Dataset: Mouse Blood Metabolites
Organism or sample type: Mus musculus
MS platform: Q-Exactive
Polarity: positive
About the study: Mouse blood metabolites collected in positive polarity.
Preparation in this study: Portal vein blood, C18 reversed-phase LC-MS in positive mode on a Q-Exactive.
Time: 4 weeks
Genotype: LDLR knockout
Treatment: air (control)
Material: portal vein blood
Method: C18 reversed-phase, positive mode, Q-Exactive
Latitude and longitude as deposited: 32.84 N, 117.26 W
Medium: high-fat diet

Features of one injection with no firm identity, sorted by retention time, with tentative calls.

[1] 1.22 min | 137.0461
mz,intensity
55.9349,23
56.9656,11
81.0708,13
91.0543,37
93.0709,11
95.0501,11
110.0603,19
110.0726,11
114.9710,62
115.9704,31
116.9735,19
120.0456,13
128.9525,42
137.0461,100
Tentative composition C5H5N4O+. This spectrum alone may not be enough to confirm it. Some main peaks are unassigned, so the spectrum may be mixed.

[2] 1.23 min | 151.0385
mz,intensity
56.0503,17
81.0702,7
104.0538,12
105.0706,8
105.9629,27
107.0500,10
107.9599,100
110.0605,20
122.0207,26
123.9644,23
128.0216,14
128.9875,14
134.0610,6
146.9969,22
Tentative composition C8H7O3+. Some main peaks are unassigned, so the spectrum may be mixed.

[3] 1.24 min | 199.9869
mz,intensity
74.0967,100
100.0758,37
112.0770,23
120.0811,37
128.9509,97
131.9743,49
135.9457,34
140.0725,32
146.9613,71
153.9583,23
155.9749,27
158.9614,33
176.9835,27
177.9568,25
Reads as inorganic or metal-containing ion.

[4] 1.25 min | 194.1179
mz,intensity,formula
58.0656,19,C3H8N+
89.0603,2,
107.0504,4,
109.9588,12,
135.0443,53,C8H7O2+
136.0494,6,
141.9725,3,
149.9635,3,
154.9437,4,
170.9757,3,
172.9532,17,
188.9247,11,
190.9644,7,
194.1179,100,C11H16NO2+ (precursor)
Tentative composition C11H16NO2+.
Chance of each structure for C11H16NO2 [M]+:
- (4-carboxyphenyl)methyl-trimethylazanium, C[N+](C)(C)Cc1ccc(C(=O)O)cc1 (0.26)
- (3-carboxyphenyl)methyl-trimethylazanium, C[N+](C)(C)Cc1cccc(C(=O)O)c1 (0.03)
- none of these (0.71)

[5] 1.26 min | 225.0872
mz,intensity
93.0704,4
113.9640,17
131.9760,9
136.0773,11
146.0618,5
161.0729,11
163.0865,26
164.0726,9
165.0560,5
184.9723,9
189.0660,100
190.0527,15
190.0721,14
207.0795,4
Losses from the precursor: 2 H2O to 189.0660. Candidate ion formulas, none certain: C10H13N2O4+ 0.58. If right, neutral C10H12N2O4, [M+H]+. Assuming C10H13N2O4+: assigned ions: 189.0660 C10H9N2O2+, 163.0865 C9H11N2O+.

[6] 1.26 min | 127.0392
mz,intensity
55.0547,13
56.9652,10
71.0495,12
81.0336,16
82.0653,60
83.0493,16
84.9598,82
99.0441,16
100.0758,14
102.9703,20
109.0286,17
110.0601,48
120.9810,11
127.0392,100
Tentative composition C6H7O3+. Some main peaks are unassigned, so the spectrum may be mixed.

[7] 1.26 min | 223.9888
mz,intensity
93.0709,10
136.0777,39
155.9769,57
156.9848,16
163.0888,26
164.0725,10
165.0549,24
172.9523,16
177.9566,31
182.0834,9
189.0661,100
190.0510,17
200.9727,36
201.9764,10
Reads as inorganic or metal-containing ion. A better scan would help confirm this.

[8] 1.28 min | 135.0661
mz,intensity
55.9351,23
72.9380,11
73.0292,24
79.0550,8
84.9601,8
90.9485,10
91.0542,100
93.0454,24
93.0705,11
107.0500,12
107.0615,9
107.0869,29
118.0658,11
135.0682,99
Tentative composition C6H7N4+.
